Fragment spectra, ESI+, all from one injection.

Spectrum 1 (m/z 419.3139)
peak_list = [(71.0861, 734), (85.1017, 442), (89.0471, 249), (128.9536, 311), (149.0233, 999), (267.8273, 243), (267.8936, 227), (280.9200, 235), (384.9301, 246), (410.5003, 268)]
Peaks explained: 149.0233 C8H5O3+, 85.1017 C6H13+, 71.0861 C5H11+. [M+H]+ of C26H42O4; a weak lead is Maxacalcitol, C=C1C(=CC=C2CCCC3(C)C2CCC3C(C)OCCC(C)(C)O)CC(O)CC1O or something close to it. Some main peaks are unassigned, so the spectrum may be mixed. RT 0.7 min. Energy setting: 35.

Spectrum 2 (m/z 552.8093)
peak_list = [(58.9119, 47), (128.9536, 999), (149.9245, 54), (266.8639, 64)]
Reads as inorganic or metal-containing ion. (p = 0.65). RT 1.4 min. Energy setting: 35.

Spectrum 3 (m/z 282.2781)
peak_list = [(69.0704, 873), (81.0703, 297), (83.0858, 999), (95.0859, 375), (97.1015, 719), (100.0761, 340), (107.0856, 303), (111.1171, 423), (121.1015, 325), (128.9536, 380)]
Fragment formulas: 83.0858 C6H11+, 69.0704 C5H9+. Likely formula C18H35NO ([M+H]+, ion C18H36NO+). Likely class: Fatty Acyls. (p = 0.74). RT 4.3 min. Energy setting: 35.

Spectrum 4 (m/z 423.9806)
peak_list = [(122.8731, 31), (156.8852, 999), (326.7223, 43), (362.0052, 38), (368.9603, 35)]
Reads as inorganic or metal-containing ion. (p = 0.65). RT 6.8 min. Energy setting: 35.

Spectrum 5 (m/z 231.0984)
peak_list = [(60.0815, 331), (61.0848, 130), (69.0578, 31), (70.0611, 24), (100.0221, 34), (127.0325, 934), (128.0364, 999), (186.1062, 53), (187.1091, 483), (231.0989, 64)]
Mass differences fit CO2 to 187.1091. The ion is C9H16N3O2S+. The selected precursor is its M+1 isotope peak. RT 7.3 min. Energy setting: 35.

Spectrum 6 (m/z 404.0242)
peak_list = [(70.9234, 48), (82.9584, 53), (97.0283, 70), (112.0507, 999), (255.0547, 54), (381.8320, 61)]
Peaks explained: 112.0507 C4H6N3O+, 97.0283 C5H5O2+. Tentatively Cytidine 5'-diphosphate, N=c1ccn(C2OC(COP(=O)(O)OP(=O)(O)O)C(O)C2O)c(O)n1 (C9H15N3O11P2, [M+H]+). (p = 0.55). RT 9.8 min. Energy setting: 35.
Ranked candidates for C9H15N3O11P2 [M+H]+: Cytidine 5'-diphosphate, N=c1ccn(C2OC(COP(=O)(O)OP(=O)(O)O)C(O)C2O)c(O)n1: 0.55; Nc1nc(=O)ccn1C1OC(COP(=O)(O)OP(=O)(O)O)C(O)C1O: 0.04; none of these: 0.41

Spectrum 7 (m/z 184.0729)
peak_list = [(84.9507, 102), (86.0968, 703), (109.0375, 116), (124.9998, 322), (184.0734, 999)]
Mass differences fit C3H9N to 124.9998, H3PO4 to 86.0968. Main product ions: 124.9998 C2H6O4P+, 86.0968 C5H12N+. Best ion formula, uncertain: C5H15NO4P+. Likely class: Organic phosphoric acids and derivatives. (p = 0.84). RT 11.2 min. Energy setting: 35.

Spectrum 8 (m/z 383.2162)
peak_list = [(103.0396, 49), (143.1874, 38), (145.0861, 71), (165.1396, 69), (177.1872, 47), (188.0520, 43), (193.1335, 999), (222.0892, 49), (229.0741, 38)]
Small ions: 145.0861 C7H13O3+. Ranked ion formulas (unconfirmed): C19H31N2O6+, score 0.50. RT 12.0 min. Energy setting: 35.

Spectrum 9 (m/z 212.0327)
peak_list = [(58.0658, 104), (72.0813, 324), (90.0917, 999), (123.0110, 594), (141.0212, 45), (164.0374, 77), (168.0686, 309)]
Small ions: 72.0813 C4H10N+, 58.0658 C3H8N+. The spectrum may be mixed. RT 12.5 min. Energy setting: 35.

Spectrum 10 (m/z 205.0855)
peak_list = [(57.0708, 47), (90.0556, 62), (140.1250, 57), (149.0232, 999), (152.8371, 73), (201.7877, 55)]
Mass differences fit C4H8 to 149.0232. The ion is C12H13O3+. (p = 0.91). RT 22.4 min. Energy setting: 35.
Ranked candidates for C12H14O4 [M+H-H2O]+: Diethyl phthalate, CCOC(=O)c1ccccc1C(=O)OCC: 0.30; Monobutyl phthalate, CCCCOC(=O)c1ccccc1C(=O)O: 0.06; none of these: 0.64

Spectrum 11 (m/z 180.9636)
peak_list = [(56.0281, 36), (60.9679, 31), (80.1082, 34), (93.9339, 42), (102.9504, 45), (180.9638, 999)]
Reads as inorganic or metal-containing ion. (p = 0.65). RT 22.6 min. Energy setting: 35.

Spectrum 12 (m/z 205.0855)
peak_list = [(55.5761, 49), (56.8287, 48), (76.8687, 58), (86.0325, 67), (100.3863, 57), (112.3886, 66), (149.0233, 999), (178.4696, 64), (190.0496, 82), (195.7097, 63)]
Mass differences fit C4H8 to 149.0233. The ion is C12H13O3+. (p = 0.92). RT 22.9 min. Energy setting: 35.
Ranked candidates for C12H14O4 [M+H-H2O]+: Monobutyl phthalate, CCCCOC(=O)c1ccccc1C(=O)O: 0.14; none of these: 0.86

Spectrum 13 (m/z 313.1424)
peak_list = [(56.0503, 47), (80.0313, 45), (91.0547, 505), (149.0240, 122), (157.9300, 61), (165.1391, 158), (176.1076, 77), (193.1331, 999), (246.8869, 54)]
Best ion formula, uncertain: C19H21O4+. This spectrum alone may not be enough to confirm it. Some main peaks are unassigned, so the spectrum may be mixed. The spectrum may be mixed. RT 22.9 min. Energy setting: 35.

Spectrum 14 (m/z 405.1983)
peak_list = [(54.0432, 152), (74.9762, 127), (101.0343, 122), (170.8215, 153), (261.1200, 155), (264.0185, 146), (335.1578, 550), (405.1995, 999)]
Small ions: 101.0343 C3H5N2O2+. Ranked ion formulas (unconfirmed): C19H30N2NaO6+, score 0.19. RT 25.1 min. Energy setting: 35.

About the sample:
Species: Mus musculus
Acquired on: Thermo Q Exactive Orbitrap
Preparation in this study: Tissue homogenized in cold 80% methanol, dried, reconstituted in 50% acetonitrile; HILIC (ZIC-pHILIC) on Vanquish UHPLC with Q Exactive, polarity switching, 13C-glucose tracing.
This injection: genotype: wild type; method: HILIC, polarity switching, 13C-glucose tracing; material: placenta; chromatography: HILIC; SeQuant ZIC-HILIC (150 x 2.1mm,5um)
Dataset: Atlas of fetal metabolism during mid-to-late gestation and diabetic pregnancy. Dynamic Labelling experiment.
